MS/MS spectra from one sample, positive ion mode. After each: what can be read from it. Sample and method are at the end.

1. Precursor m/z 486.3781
55.055(206) <C4H7+>,
57.070(465) <C4H9+>,
67.055(220) <C5H7+>,
69.070(781) <C5H9+>,
71.086(324) <C5H11+>,
81.070(745) <C6H9+>,
83.086(706) <C6H11+>,
93.070(298) <C7H9+>,
95.049(227) <C6H7O+>,
95.086(845) <C7H11+>,
97.065(375) <C6H9O+>,
97.101(856) <C7H13+>,
107.086(219) <C8H11+>,
109.101(539) <C8H13+>,
111.081(247) <C7H11O+>,
111.117(418) <C8H15+>,
121.101(331),
123.117(378) <C9H15+>,
125.060(457) <C7H9O2+>,
133.101(210) <C10H13+>,
135.117(277) <C10H15+>,
137.132(225) <C10H17+>,
153.091(334) <C9H13O2+>,
291.268(330) <C20H35O+>,
309.278(217) <C20H37O2+>,
327.290(999) <C20H39O3+>,
451.342(709) <C27H47O5+ (loss of H2O + NH3)>,
469.330(259)
Assignment: Best ion formula, uncertain: C27H52NO6+. Confidence 0.59. Observed at 5.6 min.

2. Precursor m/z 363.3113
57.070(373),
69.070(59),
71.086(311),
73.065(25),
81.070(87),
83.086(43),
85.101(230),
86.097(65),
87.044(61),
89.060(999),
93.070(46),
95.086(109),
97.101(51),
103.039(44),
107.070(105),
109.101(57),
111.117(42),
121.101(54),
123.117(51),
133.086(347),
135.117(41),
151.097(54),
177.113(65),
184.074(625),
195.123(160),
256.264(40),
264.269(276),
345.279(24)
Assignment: Small ions: 133.086 C6H13O3+, 123.117 C9H15+, 109.101 C8H13+, 107.070 C4H11O3+, 97.101 C7H13+, 95.086 C7H11+, 89.060 C4H9O2+, 87.044 C4H7O2+, 86.097 C5H12N+, 85.101 C6H13+, 81.070 C6H9+, 71.086 C5H11+, 69.070 C5H9+, 57.070 C4H9+. Formula: undetermined. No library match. Observed at 5.5 min.

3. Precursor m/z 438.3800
57.070(197) <C4H9+>,
67.055(27),
69.070(39),
71.086(188) <C5H11+>,
81.070(62) <C6H9+>,
83.086(31),
85.101(130) <C6H13+>,
89.060(999),
93.070(26),
95.086(78) <C7H11+>,
97.065(23),
97.101(37),
104.107(93),
107.071(27),
107.086(29),
109.101(52) <C8H13+>,
121.101(48),
133.086(662),
135.117(33),
151.097(59) <C6H15O4+>,
177.112(97),
184.074(26),
195.123(43) <C8H19O5+>,
239.149(588) <C10H23O6+>,
240.152(27),
264.269(103),
265.272(34),
421.354(68) <C23H49O6+ (loss of NH3)>
Assignment: Ion C23H52NO6+, likely [M+NH4]+ of C23H48O6; structure open. Class: Organooxygen compounds. Confidence 0.86. Observed at 5.6 min.
Ranked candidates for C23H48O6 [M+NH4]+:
2-[2-[2-[2-(2-tridecoxyethoxy)ethoxy]ethoxy]ethoxy]ethanol, CCCCCCCCCCCCCOCCOCCOCCOCCOCCO, p=13%
CCCCCCCCCCCC(C)OCCOCCOCCOCCOCCO (in silico), p=8%
CCCCCCCC(CCCCC)OCCOCCOCCOCCOCCO, p=3%
other, p=76%

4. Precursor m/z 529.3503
57.071(239) <C4H9+>,
71.086(170) <C5H11+>,
81.070(412) <C6H9+>,
83.086(168) <C6H11+>,
89.060(408),
95.086(483) <C7H11+>,
99.044(180) <C5H7O2+>,
107.086(310) <C8H11+>,
109.101(354) <C8H13+>,
119.086(341) <C9H11+>,
121.101(334),
123.117(168) <C9H15+>,
133.086(226),
133.101(243) <C10H13+>,
135.117(379) <C10H15+>,
147.117(303) <C11H15+>,
159.116(225) <C12H15+>,
161.133(203) <C12H17+>,
163.112(183) <C11H15O+>,
187.112(431) <C13H15O+>,
189.164(999) <C14H21+>,
191.180(627) <C14H23+>,
203.180(262) <C15H23+>,
219.139(291) <C14H19O2+>,
451.321(434),
469.333(271) <C30H45O4+ (loss of H5NaO2)>,
511.342(579) <C30H48NaO5+ (loss of H2O)>,
529.353(841) <precursor>
Assignment: Ion C30H50NaO6+, likely [M+Na]+ of C30H50O6; structure open. A better scan would help confirm this. Confidence 0.76. Observed at 5.6 min.

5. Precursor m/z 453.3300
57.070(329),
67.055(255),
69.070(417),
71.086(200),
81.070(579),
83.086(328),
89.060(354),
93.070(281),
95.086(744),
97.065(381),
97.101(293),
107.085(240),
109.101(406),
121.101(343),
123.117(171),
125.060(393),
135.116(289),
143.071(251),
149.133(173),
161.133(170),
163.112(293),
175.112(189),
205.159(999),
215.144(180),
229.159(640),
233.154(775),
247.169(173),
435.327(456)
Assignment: Small ions: 163.112 C11H15O+, 161.133 C12H17+, 149.133 C11H17+, 143.071 C7H11O3+, 135.116 C10H15+, 125.060 C7H9O2+, 123.117 C9H15+, 109.101 C8H13+, 107.085 C8H11+, 97.101 C7H13+, 97.065 C6H9O+, 95.086 C7H11+, 93.070 C7H9+, 89.060 C4H9O2+, 83.086 C6H11+, 81.070 C6H9+, 71.086 C5H11+, 69.070 C5H9+, 67.055 C5H7+, 57.070 C4H9+. Tentative formulas, best first: C25H45N2O5+ 0.16. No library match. Observed at 5.6 min.

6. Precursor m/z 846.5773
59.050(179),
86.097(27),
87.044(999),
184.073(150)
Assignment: Small ions: 87.044 C4H7O2+, 59.050 C3H7O+. Formula: undetermined. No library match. Observed at 5.5 min.

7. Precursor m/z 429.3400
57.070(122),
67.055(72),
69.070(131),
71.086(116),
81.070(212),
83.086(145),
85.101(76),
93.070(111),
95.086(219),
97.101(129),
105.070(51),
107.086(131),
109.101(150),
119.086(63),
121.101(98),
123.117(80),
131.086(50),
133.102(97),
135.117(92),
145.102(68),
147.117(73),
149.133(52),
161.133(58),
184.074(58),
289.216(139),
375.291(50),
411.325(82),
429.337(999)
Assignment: Small ions: 161.133 C12H17+, 149.133 C11H17+, 147.117 C11H15+, 145.102 C11H13+, 135.117 C10H15+, 133.102 C10H13+, 131.086 C10H11+, 123.117 C9H15+, 119.086 C9H11+, 109.101 C8H13+, 107.086 C8H11+, 105.070 C8H9+, 97.101 C7H13+, 95.086 C7H11+, 93.070 C7H9+, 85.101 C6H13+, 83.086 C6H11+, 81.070 C6H9+, 71.086 C5H11+, 69.070 C5H9+, 67.055 C5H7+, 57.070 C4H9+. Tentative formulas, best first: C25H49O3S+ 0.36. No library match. Observed at 5.6 min.

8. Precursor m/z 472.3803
57.070(42) <C4H9+>,
67.055(35),
69.070(57) <C5H9+>,
81.070(86) <C6H9+>,
83.086(50) <C6H11+>,
93.070(32),
95.086(116) <C7H11+>,
97.065(51) <C6H9O+>,
97.101(56) <C7H13+>,
107.085(44) <C8H11+>,
109.101(69) <C8H13+>,
121.101(63),
123.117(45) <C9H15+>,
133.101(33),
135.117(56) <C10H15+>,
147.117(31),
161.133(51) <C12H17+>,
191.179(34),
273.221(64) <C19H29O+>,
340.276(41),
381.316(257) <C27H41O+ (loss of C3H9NO2)>,
382.318(45),
411.325(33),
427.321(999) <C28H43O3+ (loss of C2H7N)>,
428.324(159),
437.345(40),
453.337(48),
454.339(34)
Assignment: Best ion formula, uncertain: C30H50NO3+. Confidence 0.56. Observed at 5.7 min.

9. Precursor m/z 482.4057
57.070(43) <C4H9+>,
71.086(46) <C5H11+>,
81.070(21),
85.102(26),
87.044(22),
89.060(999),
95.086(28),
107.070(26),
133.086(612),
177.112(180),
195.123(39),
239.149(31),
283.175(494) <C12H27O7+>,
284.178(26),
447.350(34)
Assignment: Ion C25H56NO7+, likely [M+NH4]+ of C25H52O7; structure open. Class: Organooxygen compounds. Confidence 0.88. Observed at 5.6 min.
Ranked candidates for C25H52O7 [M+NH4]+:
CCCCCCCCCCCCCOCCOCCOCCOCCOCCOCCO, p=27%
CCCCCCCCCCCC(C)OCCOCCOCCOCCOCCOCCO (in silico), p=8%
other, p=65%

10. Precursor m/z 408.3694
55.055(22),
57.070(189) <C4H9+>,
59.050(27),
69.070(47) <C5H9+>,
71.086(181) <C5H11+>,
81.070(44) <C6H9+>,
83.086(36),
85.101(118) <C6H13+>,
87.044(37),
89.060(999),
95.086(55) <C7H11+>,
97.101(46) <C7H13+>,
107.070(86) <C4H11O3+>,
107.085(23),
109.101(46) <C8H13+>,
121.101(33),
133.086(443),
135.117(27),
147.117(25),
151.097(73) <C6H15O4+>,
163.097(21),
177.113(82),
184.074(36),
195.123(707) <C8H19O5+>,
215.144(32),
355.301(58),
373.310(83),
391.339(73)
Assignment: [M+NH4]+ of C22H46O5; a weak lead is 2-[2-[2-(2-tetradecoxyethoxy)ethoxy]ethoxy]ethanol, CCCCCCCCCCCCCCOCCOCCOCCOCCO or something close to it. Class: Organooxygen compounds. Confidence 0.61. Observed at 5.7 min.
Ranked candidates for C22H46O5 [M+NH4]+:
2-[2-[2-(2-tetradecoxyethoxy)ethoxy]ethoxy]ethanol, CCCCCCCCCCCCCCOCCOCCOCCOCCO, p=61%
other, p=39%

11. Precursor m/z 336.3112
57.070(307) <C4H9+>,
67.055(35),
69.070(85) <C5H9+>,
71.086(317) <C5H11+>,
73.029(89) <C3H5O2+>,
81.070(134) <C6H9+>,
83.086(92) <C6H11+>,
85.101(238) <C6H13+>,
89.060(999),
93.070(41) <C7H9+>,
95.086(152) <C7H11+>,
97.101(98) <C7H13+>,
103.075(66) <C5H11O2+>,
107.070(70) <C4H11O3+>,
107.086(42) <C8H11+>,
109.101(90) <C8H13+>,
111.117(38),
121.101(44),
123.117(49) <C9H15+>,
133.086(270),
133.102(39),
135.117(40),
137.133(33),
151.097(590) <C6H15O4+>,
184.074(184),
250.253(75) <C17H32N+ (loss of CH10O4)>,
264.269(32),
319.284(155) <C18H39O4+ (loss of NH3)>
Assignment: [M+NH4]+ of C18H38O4; probably Triethylene Glycol Monododecyl Ether, CCCCCCCCCCCCOCCOCCOCCO or a near isomer. Class: Organooxygen compounds. Confidence 0.76. Observed at 5.5 min.
Ranked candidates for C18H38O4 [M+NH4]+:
Triethylene Glycol Monododecyl Ether, CCCCCCCCCCCCOCCOCCOCCO, p=76%
2-[2-[2-(10-methylundecoxy)ethoxy]ethoxy]ethanol, CC(C)CCCCCCCCCOCCOCCOCCO, p=3%
other, p=21%

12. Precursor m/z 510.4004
57.034(32),
57.070(334) <C4H9+>,
59.050(56) <C3H7O+>,
69.070(49) <C5H9+>,
71.086(330) <C5H11+>,
73.029(741) <C3H5O2+>,
81.070(38),
83.086(28),
85.101(227) <C6H13+>,
87.044(152) <C4H7O2+>,
89.060(999) <C4H9O2+>,
95.086(29),
97.101(28),
99.117(32),
107.070(31),
117.091(29),
133.086(633) <C6H13O3+>,
143.070(85) <C7H11O3+>,
177.112(197) <C8H17O4+>,
195.123(38),
205.107(45) <C9H17O5+>,
239.148(37),
283.175(411) <C12H27O7+>,
311.169(28),
333.278(46),
447.347(49),
465.379(80) <C25H53O7+ (loss of CH3NO)>,
510.401(51) <precursor>
Assignment: Ion C26H56NO8+, likely [M+NH4]+ of C26H52O8; structure open. Confidence 0.89. Observed at 5.7 min.
Ranked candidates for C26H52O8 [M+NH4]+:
CCCCCCCCCCCCCC(=O)OCCOCCOCCOCCOCCOCCO, p=35%
CCCCCCCCCCCCCOCCOCCOCCOCCOCCOCCC(=O)O, p=6%
other, p=59%

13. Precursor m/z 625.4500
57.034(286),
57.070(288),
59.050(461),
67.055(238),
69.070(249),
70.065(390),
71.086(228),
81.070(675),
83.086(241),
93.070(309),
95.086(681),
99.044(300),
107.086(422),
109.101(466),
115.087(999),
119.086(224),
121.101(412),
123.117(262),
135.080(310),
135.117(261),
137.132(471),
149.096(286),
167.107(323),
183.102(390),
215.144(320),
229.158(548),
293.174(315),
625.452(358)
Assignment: Small ions: 149.096 C10H13O+, 137.132 C10H17+, 135.117 C10H15+, 123.117 C9H15+, 119.086 C9H11+, 115.087 C5H11N2O+, 109.101 C8H13+, 107.086 C8H11+, 99.044 C5H7O2+, 95.086 C7H11+, 93.070 C7H9+, 83.086 C6H11+, 81.070 C6H9+, 71.086 C5H11+, 70.065 C4H8N+, 69.070 C5H9+, 67.055 C5H7+, 59.050 C3H7O+, 57.070 C4H9+, 57.034 C3H5O+. Formula: undetermined. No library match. Observed at 5.6 min.

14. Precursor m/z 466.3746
57.070(417) <C4H9+>,
69.070(40) <C5H9+>,
71.086(397) <C5H11+>,
73.029(591) <C3H5O2+>,
81.070(56) <C6H9+>,
83.086(35),
85.101(270) <C6H13+>,
87.044(28),
89.060(999),
93.070(23),
95.086(42) <C7H11+>,
97.101(35),
99.117(31),
107.070(33),
109.101(27),
111.117(28),
113.132(24),
133.086(724),
134.090(22),
151.097(79) <C6H15O4+>,
177.113(123),
195.123(47) <C8H19O5+>,
205.107(25),
239.149(695) <C10H23O6+>,
240.152(28),
267.144(48) <C11H23O7+>,
421.353(159) <C23H49O6+ (loss of CH3NO)>,
447.347(49)
Assignment: Ion C24H52NO7+, likely [M+NH4]+ of C24H48O7; structure open. Class: Carboxylic acids and derivatives. A better scan would help confirm this. Confidence 0.79. Observed at 5.7 min.
Ranked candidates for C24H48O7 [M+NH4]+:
CCCCCCCCCCCCCC(=O)OCCOCCOCCOCCOCCO, p=5%
CCCCCCCCCCCCCOCCOCCOCCOCCOCCOC=O (in silico), p=5%
CCCCCCCCCCCCOCCOCCOCCOCCOCCOC(C)=O, p=3%
other, p=87%

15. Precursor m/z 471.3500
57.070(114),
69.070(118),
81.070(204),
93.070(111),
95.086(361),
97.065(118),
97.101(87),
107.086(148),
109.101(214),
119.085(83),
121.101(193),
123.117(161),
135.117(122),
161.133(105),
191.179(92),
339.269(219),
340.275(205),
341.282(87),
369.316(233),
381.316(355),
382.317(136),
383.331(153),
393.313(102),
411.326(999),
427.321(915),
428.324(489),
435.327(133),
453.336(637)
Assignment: Small ions: 161.133 C12H17+, 135.117 C10H15+, 123.117 C9H15+, 119.085 C9H11+, 109.101 C8H13+, 107.086 C8H11+, 97.101 C7H13+, 97.065 C6H9O+, 95.086 C7H11+, 93.070 C7H9+, 81.070 C6H9+, 69.070 C5H9+, 57.070 C4H9+. Formula: undetermined. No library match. Observed at 5.7 min.

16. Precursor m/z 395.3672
57.070(375) <C4H9+>,
67.055(179) <C5H7+>,
69.070(321) <C5H9+>,
71.086(367) <C5H11+>,
81.070(720) <C6H9+>,
83.086(256) <C6H11+>,
85.101(294) <C6H13+>,
89.060(372),
93.070(203) <C7H9+>,
95.086(579) <C7H11+>,
97.101(260) <C7H13+>,
105.070(219) <C8H9+>,
107.085(258) <C8H11+>,
109.101(333) <C8H13+>,
119.086(153) <C9H11+>,
121.101(167),
123.117(214) <C9H15+>,
131.086(198) <C10H11+>,
133.086(166),
133.101(457) <C10H13+>,
135.117(151) <C10H15+>,
145.101(600) <C11H13+>,
147.117(385) <C11H15+>,
159.117(601) <C12H15+>,
161.132(152) <C12H17+>,
173.132(191) <C13H17+>,
195.123(178),
395.368(999) <precursor>
Assignment: Ion C29H47+, likely [M+H-2H2O]+ of C29H50O2; structure open. Class: Steroids and steroid derivatives. Confidence 0.86. Observed at 5.7 min.

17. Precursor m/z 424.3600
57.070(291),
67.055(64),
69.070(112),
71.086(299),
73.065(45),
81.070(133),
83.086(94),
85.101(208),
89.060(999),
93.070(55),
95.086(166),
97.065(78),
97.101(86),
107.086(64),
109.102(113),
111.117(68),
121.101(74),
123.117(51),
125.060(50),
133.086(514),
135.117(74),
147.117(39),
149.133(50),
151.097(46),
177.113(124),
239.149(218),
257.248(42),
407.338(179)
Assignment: Small ions: 135.117 C10H15+, 133.086 C6H13O3+, 123.117 C9H15+, 111.117 C8H15+, 109.102 C8H13+, 107.086 C8H11+, 97.101 C7H13+, 97.065 C6H9O+, 95.086 C7H11+, 93.070 C7H9+, 89.060 C4H9O2+, 85.101 C6H13+, 83.086 C6H11+, 81.070 C6H9+, 71.086 C5H11+, 69.070 C5H9+, 67.055 C5H7+, 57.070 C4H9+. Formula: undetermined. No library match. Observed at 5.5 min.

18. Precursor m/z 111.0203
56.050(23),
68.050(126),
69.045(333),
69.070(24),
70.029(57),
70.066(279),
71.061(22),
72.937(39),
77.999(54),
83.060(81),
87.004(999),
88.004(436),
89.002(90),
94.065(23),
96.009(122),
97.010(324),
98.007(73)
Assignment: Formula: undetermined. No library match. Observed at 5.7 min.

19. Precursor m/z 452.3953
57.034(30),
57.070(150) <C4H9+>,
69.070(40),
71.086(157) <C5H11+>,
73.065(28),
81.070(59) <C6H9+>,
83.086(42) <C6H11+>,
85.101(105) <C6H13+>,
87.044(23),
89.060(999),
95.086(71) <C7H11+>,
97.101(36),
107.070(31),
107.085(24),
109.101(31),
111.117(25),
121.101(31),
133.086(650),
135.117(21),
151.097(61) <C6H15O4+>,
177.112(113),
195.122(49) <C8H19O5+>,
239.149(557) <C10H23O6+>,
240.152(25),
435.372(75),
447.346(43)
Assignment: [M+NH4]+ of C24H50O6; probably CCCCCCCCCCCCCCOCCOCCOCCOCCOCCO or a near isomer. Class: Organooxygen compounds. Confidence 0.73. Observed at 5.7 min.
Ranked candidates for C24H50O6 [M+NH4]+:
CCCCCCCCCCCCCCOCCOCCOCCOCCOCCO, p=73%
other, p=27%

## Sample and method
Species: Homo sapiens
MS platform: Q Exactive
Sample metadata: method: C18 positive ESI, Q Exactive; material: vagina; clinical group: healthy; extract: ethanol-water (9:1)
Dataset: Amerindians UrbanizationGradient
